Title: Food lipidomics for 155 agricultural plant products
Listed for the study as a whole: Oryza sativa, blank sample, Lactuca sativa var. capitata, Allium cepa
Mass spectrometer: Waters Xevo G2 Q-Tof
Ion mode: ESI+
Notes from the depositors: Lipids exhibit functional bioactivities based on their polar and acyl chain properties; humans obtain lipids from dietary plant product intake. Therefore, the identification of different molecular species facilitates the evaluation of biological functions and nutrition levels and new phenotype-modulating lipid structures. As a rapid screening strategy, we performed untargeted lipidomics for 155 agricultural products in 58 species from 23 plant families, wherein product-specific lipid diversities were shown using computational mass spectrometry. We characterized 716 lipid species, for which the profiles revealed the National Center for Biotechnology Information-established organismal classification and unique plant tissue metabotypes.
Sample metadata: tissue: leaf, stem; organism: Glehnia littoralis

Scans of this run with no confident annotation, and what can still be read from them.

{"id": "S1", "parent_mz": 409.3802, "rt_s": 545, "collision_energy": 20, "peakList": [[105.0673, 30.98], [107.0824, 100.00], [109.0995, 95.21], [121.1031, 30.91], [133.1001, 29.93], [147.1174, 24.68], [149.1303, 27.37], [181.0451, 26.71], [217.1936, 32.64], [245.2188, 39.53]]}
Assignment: Best ion formula, uncertain: C30H49+. This scan alone may not settle the call. Much of the strong signal is not assigned to this ion.

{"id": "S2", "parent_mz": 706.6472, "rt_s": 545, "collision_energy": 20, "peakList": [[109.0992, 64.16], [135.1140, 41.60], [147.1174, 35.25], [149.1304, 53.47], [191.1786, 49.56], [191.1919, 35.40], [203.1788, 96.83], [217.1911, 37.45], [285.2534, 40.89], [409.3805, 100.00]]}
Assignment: Best ion formula, uncertain: C48H84NO2+. This scan alone may not settle the call. Much of the strong signal is not assigned to this ion.

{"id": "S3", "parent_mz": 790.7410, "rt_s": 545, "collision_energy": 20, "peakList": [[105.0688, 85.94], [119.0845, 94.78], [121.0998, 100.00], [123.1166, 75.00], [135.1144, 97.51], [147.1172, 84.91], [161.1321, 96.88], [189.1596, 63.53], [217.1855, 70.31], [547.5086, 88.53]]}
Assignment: Fragment formulas: 161.1321 C12H17+, 147.1172 C11H15+, 123.1166 C9H15+, 119.0845 C9H11+, 105.0688 C8H9+. Best ion formula, uncertain: C54H96NO2+.

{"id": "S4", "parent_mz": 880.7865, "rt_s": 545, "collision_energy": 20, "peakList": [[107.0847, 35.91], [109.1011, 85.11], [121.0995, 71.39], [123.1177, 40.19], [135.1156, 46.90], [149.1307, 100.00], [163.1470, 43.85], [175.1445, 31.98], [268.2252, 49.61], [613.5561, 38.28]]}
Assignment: Fragments with one fitting formula: 123.1177 C9H15+, 109.1011 C8H13+.

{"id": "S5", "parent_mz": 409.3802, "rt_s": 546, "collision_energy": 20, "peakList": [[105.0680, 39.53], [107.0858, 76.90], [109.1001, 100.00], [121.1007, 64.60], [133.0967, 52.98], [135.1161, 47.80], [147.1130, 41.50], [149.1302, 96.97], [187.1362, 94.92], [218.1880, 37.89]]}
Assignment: Fragments with one fitting formula: 135.1161 C10H15+, 133.0967 C5H13N2O2+, 107.0858 C8H11+.

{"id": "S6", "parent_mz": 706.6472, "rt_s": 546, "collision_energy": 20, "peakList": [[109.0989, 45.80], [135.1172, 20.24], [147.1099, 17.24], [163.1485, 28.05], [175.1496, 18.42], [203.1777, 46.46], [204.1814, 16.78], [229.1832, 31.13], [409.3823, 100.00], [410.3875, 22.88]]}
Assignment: Best ion formula, uncertain: C48H84NO2+. This scan alone may not settle the call.

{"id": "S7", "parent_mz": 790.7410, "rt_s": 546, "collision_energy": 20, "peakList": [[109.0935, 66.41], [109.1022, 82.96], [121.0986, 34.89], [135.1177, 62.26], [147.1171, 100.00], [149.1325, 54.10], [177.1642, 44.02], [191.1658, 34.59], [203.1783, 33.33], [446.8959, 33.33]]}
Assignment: Peaks explained: 203.1783 C15H23+, 177.1642 C13H21+, 149.1325 C11H17+, 147.1171 C11H15+, 135.1177 C10H15+, 109.1022 C8H13+. Best ion formula, uncertain: C54H96NO2+.

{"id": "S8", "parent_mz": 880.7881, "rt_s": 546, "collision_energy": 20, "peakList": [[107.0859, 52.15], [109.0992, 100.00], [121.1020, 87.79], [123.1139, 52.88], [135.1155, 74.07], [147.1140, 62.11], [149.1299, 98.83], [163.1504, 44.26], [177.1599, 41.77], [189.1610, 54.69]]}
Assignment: Fragments with one fitting formula: 107.0859 C8H11+.

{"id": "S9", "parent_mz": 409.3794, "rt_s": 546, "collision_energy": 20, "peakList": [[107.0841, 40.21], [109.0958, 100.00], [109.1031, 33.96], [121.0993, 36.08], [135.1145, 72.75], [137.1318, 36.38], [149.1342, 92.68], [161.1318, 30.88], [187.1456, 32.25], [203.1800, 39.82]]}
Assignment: Best ion formula, uncertain: C30H49+. This scan alone may not settle the call. Much of the strong signal is not assigned to this ion.

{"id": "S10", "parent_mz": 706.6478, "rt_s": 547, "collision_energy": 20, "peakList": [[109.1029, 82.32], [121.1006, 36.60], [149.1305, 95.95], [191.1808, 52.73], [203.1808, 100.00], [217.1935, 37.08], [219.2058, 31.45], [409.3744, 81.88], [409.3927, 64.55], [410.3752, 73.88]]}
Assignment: Ion formula C48H84NO2+; adduct and structure open. This scan alone may not settle the call. Much of the strong signal is not assigned to this ion.

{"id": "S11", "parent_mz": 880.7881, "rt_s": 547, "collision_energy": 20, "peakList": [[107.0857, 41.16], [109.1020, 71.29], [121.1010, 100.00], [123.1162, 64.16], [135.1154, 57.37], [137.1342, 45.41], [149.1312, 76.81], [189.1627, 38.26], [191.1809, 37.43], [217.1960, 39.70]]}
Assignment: Fragments with one fitting formula: 123.1162 C9H15+, 109.1020 C8H13+, 107.0857 C8H11+.

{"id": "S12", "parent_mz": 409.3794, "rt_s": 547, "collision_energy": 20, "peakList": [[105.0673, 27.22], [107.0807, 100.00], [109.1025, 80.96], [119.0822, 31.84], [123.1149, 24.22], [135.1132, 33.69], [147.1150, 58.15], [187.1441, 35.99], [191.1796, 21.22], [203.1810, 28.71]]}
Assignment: Best ion formula, uncertain: C30H49+. This scan alone may not settle the call. Much of the strong signal is not assigned to this ion.

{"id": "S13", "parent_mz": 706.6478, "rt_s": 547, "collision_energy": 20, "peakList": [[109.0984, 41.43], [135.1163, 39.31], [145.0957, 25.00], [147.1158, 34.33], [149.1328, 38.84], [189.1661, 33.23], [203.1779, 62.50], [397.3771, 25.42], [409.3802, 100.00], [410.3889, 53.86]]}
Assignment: Assigned ions: 409.3802 C30H49+, 203.1779 C15H23+, 149.1328 C11H17+, 135.1163 C10H15+. Ion C48H84NO2+, likely [M+NH4]+ of C48H80O2; structure open.

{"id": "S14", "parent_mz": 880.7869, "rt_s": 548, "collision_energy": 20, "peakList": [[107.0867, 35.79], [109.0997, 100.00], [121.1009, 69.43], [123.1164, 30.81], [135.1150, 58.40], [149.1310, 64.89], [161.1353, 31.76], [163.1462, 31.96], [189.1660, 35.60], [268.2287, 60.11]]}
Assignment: Fragments with one fitting formula: 123.1164 C9H15+.

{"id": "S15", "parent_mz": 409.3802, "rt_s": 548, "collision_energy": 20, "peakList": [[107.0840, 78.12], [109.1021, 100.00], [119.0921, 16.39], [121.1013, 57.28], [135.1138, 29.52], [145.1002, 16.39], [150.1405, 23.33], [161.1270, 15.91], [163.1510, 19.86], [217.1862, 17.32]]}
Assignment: Peaks explained: 145.1002 C11H13+, 109.1021 C8H13+. Best ion formula, uncertain: C30H49+. Possibly formed in the source.

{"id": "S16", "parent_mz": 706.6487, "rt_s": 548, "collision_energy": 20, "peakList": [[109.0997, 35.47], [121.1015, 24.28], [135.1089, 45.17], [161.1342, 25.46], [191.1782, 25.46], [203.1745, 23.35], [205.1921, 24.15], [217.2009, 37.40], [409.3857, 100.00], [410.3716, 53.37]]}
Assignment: Best ion formula, uncertain: C48H84NO2+. Much of the strong signal is not assigned to this ion.

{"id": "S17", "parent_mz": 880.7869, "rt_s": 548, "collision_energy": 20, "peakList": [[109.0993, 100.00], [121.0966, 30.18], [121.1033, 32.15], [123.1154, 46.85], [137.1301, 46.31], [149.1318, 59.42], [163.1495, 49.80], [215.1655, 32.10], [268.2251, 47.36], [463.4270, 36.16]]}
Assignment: Fragments with one fitting formula: 149.1318 C11H17+.

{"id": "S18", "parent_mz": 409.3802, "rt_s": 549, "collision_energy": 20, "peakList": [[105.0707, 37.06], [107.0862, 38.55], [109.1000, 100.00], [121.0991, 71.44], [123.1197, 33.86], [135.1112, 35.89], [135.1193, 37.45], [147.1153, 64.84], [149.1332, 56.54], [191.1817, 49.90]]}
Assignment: Best ion formula, uncertain: C30H49+. Much of the strong signal is not assigned to this ion.

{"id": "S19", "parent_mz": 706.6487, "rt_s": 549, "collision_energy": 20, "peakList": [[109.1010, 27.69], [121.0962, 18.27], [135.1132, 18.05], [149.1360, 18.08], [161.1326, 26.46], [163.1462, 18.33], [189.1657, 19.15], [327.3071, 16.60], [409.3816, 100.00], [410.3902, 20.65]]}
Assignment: Fragment formulas: 409.3816 C30H49+, 161.1326 C12H17+, 109.1010 C8H13+. Tentatively SE 28:1/20:3, CCCCCC=CCC=CCC=CCCCCCCC(=O)OC1CCC2(C)C(=CCC3C2CCC2(C)C(C(C)CCC(C)C(C)C)CCC32)C1 or a related isomer (C48H80O2, [M+NH4]+). Much of the strong signal is not assigned to this ion.

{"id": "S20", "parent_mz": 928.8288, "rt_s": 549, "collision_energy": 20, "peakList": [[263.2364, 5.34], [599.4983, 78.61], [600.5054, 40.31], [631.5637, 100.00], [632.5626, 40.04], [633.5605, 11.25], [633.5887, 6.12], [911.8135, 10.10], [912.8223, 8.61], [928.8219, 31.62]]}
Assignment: Ion formula C59H110NO6+; adduct and structure open. Class: Glycerolipids. This scan alone may not settle the call.

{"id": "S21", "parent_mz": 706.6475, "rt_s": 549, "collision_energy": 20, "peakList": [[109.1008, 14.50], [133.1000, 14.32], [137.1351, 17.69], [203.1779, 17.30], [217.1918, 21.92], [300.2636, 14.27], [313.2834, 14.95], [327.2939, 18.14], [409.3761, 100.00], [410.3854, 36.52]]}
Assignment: Fragments: 203.1779 C15H23+, 133.1000 C10H13+, 109.1008 C8H13+. Ion C48H84NO2+, likely [M+NH4]+ of C48H80O2; structure open. Much of the strong signal is not assigned to this ion.

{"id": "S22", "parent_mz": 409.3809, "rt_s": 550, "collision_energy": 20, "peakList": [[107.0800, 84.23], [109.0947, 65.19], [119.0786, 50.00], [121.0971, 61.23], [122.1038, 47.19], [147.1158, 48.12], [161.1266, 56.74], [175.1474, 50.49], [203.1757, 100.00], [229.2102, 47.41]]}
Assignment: Assigned ions: 175.1474 C13H19+, 147.1158 C11H15+. Best ion formula, uncertain: C30H49+. Possibly formed in the source. Much of the strong signal is not assigned to this ion.

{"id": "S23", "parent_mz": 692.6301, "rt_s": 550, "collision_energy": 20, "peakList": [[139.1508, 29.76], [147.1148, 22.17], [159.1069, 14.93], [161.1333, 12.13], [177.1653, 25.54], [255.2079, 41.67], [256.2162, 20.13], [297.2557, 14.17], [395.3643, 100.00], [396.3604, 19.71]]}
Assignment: Main product ions: 396.3604 C28H46N+, 395.3643 C29H47+. Likely the lipid CE 20:3 (C47H78O2, [M+NH4]+).

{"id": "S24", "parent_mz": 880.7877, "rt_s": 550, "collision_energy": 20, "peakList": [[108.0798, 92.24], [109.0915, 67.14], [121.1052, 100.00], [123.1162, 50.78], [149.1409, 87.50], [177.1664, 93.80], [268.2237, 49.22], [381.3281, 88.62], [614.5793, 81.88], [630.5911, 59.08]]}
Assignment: Fragments with one fitting formula: 123.1162 C9H15+.

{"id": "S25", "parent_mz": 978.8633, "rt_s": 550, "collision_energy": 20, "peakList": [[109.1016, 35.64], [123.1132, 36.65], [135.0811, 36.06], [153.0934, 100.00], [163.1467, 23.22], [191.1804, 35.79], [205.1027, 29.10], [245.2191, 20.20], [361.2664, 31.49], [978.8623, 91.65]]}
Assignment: Fragments with one fitting formula: 135.0811 C9H11O+, 109.1016 C8H13+.

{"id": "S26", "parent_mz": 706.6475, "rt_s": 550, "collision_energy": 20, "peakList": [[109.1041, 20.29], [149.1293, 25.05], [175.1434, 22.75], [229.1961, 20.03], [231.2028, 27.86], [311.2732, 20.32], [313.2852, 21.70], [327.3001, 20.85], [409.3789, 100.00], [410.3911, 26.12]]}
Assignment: Main product ions: 311.2732 C23H35+, 229.1961 C17H25+. Ion C48H84NO2+, likely [M+NH4]+ of C48H80O2; structure open. Much of the strong signal is not assigned to this ion.

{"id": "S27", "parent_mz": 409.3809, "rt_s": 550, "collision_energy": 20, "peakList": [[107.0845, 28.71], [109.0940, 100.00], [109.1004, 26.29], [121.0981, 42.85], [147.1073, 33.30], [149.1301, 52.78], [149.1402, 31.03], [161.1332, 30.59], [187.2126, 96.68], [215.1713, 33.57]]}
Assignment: Best ion formula, uncertain: C30H49+. This scan alone may not settle the call. Much of the strong signal is not assigned to this ion.

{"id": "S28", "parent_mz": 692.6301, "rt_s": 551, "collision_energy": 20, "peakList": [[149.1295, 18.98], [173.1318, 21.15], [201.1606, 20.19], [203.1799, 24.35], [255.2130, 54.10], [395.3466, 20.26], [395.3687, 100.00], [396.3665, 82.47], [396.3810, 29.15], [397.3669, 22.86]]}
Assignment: Peaks explained: 396.3810 C25H50NO2+, 395.3687 C29H47+, 203.1799 C15H23+, 173.1318 C13H17+. Ion formula C47H82NO2+; adduct and structure open.

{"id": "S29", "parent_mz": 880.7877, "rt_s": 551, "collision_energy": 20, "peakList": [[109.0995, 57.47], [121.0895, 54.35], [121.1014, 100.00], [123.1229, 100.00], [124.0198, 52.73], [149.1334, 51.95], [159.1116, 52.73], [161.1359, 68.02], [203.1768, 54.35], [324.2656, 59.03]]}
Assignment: Fragments with one fitting formula: 149.1334 C11H17+.

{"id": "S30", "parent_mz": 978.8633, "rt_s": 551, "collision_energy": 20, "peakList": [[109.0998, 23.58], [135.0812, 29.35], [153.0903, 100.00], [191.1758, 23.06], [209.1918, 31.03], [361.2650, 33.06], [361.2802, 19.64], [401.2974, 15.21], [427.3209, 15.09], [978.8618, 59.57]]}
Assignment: Fragments with one fitting formula: 135.0812 C9H11O+.

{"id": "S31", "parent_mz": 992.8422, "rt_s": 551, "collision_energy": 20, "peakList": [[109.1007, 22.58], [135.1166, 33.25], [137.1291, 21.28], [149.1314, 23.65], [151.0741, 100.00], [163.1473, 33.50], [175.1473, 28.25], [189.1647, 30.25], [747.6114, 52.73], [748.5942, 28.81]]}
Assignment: Fragments with one fitting formula: 135.1166 C10H15+, 109.1007 C8H13+.

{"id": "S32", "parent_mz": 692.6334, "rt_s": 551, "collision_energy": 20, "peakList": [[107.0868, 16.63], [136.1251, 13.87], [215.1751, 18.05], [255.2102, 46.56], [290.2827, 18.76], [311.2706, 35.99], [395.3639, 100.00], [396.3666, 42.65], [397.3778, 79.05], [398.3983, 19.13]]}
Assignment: Likely the lipid CE 20:3 (C47H78O2, [M+NH4]+).

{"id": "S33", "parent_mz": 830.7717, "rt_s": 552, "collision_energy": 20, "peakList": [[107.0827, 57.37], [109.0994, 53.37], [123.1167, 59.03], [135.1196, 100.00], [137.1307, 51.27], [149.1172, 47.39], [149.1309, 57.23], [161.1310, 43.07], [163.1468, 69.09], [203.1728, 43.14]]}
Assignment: Fragments with one fitting formula: 149.1172 C7H17O3+, 123.1167 C9H15+.

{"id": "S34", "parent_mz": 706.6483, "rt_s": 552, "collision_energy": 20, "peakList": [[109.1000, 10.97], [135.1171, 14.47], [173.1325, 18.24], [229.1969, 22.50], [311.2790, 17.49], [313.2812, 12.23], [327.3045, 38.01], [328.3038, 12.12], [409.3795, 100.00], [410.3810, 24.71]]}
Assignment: Fragment formulas: 409.3795 C30H49+, 327.3045 C24H39+, 173.1325 C13H17+. Ion C48H84NO2+, likely [M+NH4]+ of C48H80O2; structure open.
Chance of each structure for C48H80O2 [M+NH4]+: CCCCCC=CCC=CCCCCCCCCCC(=O)OC1CCC2(C)C(=CCC3C2CCC2(C)C(C(C)C=CC(C)C(C)C)CCC32)C1 0.15 | C=C(C)C1CCC2(C)CCC3(C)C(CCC4C5(C)CCC(OC(=O)CCCCCCCC=CCC=CCCCCC)C(C)(C)C5CCC43C)C12 0.05 | SE 28:1/20:3, CCCCCC=CCC=CCC=CCCCCCCC(=O)OC1CCC2(C)C(=CCC3C2CCC2(C)C(C(C)CCC(C)C(C)C)CCC32)C1 0.04 | CCCCCC=CCC=CCC=CCC=CCCCC(=O)OC1CCC2(C)C(CCC3C2CCC2(C)C(C(C)CCC(C)C(C)C)CCC32)C1 0.03 | not listed 0.73
